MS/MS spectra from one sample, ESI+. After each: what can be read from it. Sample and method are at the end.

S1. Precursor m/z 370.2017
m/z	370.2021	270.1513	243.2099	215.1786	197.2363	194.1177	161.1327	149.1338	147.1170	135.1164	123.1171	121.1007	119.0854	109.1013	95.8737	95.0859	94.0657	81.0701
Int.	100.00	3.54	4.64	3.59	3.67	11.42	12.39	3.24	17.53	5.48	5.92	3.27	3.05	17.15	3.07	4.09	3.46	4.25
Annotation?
Tentative composition C22H28NO4+. Elutes at 241 s.
Peak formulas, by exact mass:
370.2021 = C22H28NO4+ precursor
215.1786 = C16H23+
194.1177 = C11H16NO2+
161.1327 = C12H17+
147.1170 = C11H15+
135.1164 = C10H15+
123.1171 = C9H15+
121.1007 = C9H13+
119.0854 = C9H11+
109.1013 = C8H13+
95.0859 = C7H11+
94.0657 = C6H8N+
81.0701 = C6H9+

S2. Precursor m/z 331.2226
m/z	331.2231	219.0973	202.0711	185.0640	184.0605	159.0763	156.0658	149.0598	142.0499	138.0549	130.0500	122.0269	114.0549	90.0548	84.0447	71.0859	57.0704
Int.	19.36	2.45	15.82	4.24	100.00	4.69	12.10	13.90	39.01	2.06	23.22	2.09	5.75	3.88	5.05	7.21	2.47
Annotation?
Likely formula C16H30N2O5 ([M+H]+, ion C16H31N2O5+). Class: Carboxylic acids and derivatives. Elutes at 241 s.
Ranked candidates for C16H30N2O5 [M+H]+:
0.10 CCCCC(CC)COC(=O)CCNC(CCC(N)=O)C(=O)O (in silico)
0.03 CCCCCCCCOC(=O)CCNC(CCC(N)=O)C(=O)O (in silico)
0.87 not listed
Peak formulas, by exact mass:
331.2231 = C16H31N2O5+ precursor
202.0711 = C8H12NO5+
159.0763 = C6H11N2O3+
156.0658 = C7H10NO3+
149.0598 = C9H9O2+
142.0499 = C6H8NO3+
130.0500 = C5H8NO3+
114.0549 = C5H8NO2+
84.0447 = C4H6NO+
71.0859 = C5H11+

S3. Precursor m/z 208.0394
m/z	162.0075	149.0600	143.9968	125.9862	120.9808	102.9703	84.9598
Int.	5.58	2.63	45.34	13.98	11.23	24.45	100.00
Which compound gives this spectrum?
Reads as calcium adduct ion (CaC7H10N3O2+). Elutes at 240 s.
